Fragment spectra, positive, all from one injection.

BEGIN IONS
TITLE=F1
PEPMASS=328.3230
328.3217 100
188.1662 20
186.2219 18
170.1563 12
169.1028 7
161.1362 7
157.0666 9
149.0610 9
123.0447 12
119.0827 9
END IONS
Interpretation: Ion formula probably C20H42NO2+. A better scan would help confirm this. RT = 304 s

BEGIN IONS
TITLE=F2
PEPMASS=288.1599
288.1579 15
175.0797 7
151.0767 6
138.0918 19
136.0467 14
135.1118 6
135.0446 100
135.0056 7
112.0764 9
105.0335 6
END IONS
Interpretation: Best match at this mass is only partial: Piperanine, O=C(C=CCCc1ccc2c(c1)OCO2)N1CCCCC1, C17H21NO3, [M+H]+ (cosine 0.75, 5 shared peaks). No confident formula. Small ions: 138.0918 C8H12NO+, 112.0764 C6H10NO+. RT = 307 s

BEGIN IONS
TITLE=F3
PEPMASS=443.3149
443.3147 78 C28H43O4+ (precursor)
441.2745 7
301.1526 9
215.1830 7
215.1428 7 C15H19O+
211.1523 7
205.1227 9 C13H17O2+
191.1067 29 C12H15O2+
160.0980 7
151.0763 100 C9H11O2+
END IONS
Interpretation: Ion formula probably C28H43O4+. A better scan would help confirm this. Confidence 0.80. RT = 311 s.
Chance of each structure for C28H42O4 [M+H]+: CC(=CCCC(C)=CCCC1(C)CCc2cc(O)c(C)c(C)c2O1)CCC=C(CO)CO: 0.11; atomaric acid, COc1cc(C)c(O)c(CC2(C)C(C)CCC3(C)C(CCC(=O)O)C(=C(C)C)CCC23)c1: 0.05; COc1cc(C)c(O)c(CC=C(C)CC2=C(CC(C)(C)O)C(O)C3(C)CCCC3(C)C2)c1: 0.03; not listed: 0.81

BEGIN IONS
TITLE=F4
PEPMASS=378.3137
378.3126 30 C22H40N3O2+ (precursor)
376.2604 18
334.3222 15 C21H40N3+ loss of CO2
333.3062 12
332.3076 41 C21H38N3+ loss of CH2O2
306.2981 16
305.2956 100 C20H37N2+ loss of C2H3NO2
302.1899 9
292.2021 7 C16H26N3O2+ loss of C6H14
95.0602 7 C5H7N2+
END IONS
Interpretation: Ion formula probably C22H40N3O2+. Confidence 0.59. RT = 315 s.
Chance of each structure for C22H39N3O2 [M+H]+: CCCCCCC=CCCCCCCCCNC(Cc1cnc[nH]1)C(=O)O (in silico): 0.18; not listed: 0.82

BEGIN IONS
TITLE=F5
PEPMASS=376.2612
376.2601 100 C21H34N3O3+ (precursor)
305.2968 7
303.1909 9
302.1877 41 C17H24N3O2+ loss of C4H10O
293.1879 21 C16H25N2O3+ loss of C5H9N
292.2031 36 C16H26N3O2+ loss of C5H8O
275.1768 16 C16H23N2O2+
218.1302 10
209.1296 29 C11H17N2O2+
208.1461 7 C13H20O2+•
END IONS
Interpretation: [M+H]+ of C21H33N3O3; a weak lead is CC(C)(C)C(=O)Nc1cc(NC(=O)C(C)(C)C)cc(NC(=O)C(C)(C)C)c1 or something close to it. Class: Benzene and substituted derivatives. Confidence 0.52. RT = 316 s.
Chance of each structure for C21H33N3O3 [M+H]+: CC(C)(C)C(=O)Nc1cc(NC(=O)C(C)(C)C)cc(NC(=O)C(C)(C)C)c1: 0.41; not listed: 0.59

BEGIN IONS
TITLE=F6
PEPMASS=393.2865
377.2631 20
376.2599 100 C21H34N3O3+ loss of NH3
302.1872 15 C19H26O3+•
293.1862 10 C16H25N2O3+
292.2026 12 C16H26N3O2+
209.1300 7 C11H17N2O2+
END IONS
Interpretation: [M+NH4]+ of C21H33N3O3; a weak lead is CC(C)(C)C(=O)Nc1cc(NC(=O)C(C)(C)C)cc(NC(=O)C(C)(C)C)c1 or something close to it. Class: Benzene and substituted derivatives. Confidence 0.52. RT = 317 s.
Chance of each structure for C21H33N3O3 [M+NH4]+: CC(C)(C)C(=O)Nc1cc(NC(=O)C(C)(C)C)cc(NC(=O)C(C)(C)C)c1: 0.39; N-[3,5-bis(2-methylbutanoylamino)phenyl]-2-methylbutanamide, CCC(C)C(=O)Nc1cc(NC(=O)C(C)CC)cc(NC(=O)C(C)CC)c1: 0.05; not listed: 0.56

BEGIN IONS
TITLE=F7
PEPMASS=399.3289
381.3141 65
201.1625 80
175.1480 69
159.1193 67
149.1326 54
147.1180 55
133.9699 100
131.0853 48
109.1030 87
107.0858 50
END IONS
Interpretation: Ion formula probably C27H43O2+. A better scan would help confirm this. RT = 320 s

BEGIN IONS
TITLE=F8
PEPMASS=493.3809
493.3822 64 C32H49N2O2+ (precursor)
477.3748 6
476.3721 40
475.3697 100 C32H47N2O+ loss of H2O
458.3582 11
457.3600 33 C32H45N2+ loss of 2 H2O
173.1058 5
161.1320 5 C12H17+
157.1001 5
149.0967 15 C10H13O+
END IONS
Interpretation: Ion formula probably C32H49N2O2+. Confidence 0.51. RT = 332 s

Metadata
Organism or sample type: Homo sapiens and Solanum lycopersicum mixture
MS platform: maXis
Sample: material: mixture of human serum (NIST SRM 1950), human fecal extracts and tomato seedling extract; extract: 70/30 methanol/water, SPE Oasis HLB; serum percent: 0
Study: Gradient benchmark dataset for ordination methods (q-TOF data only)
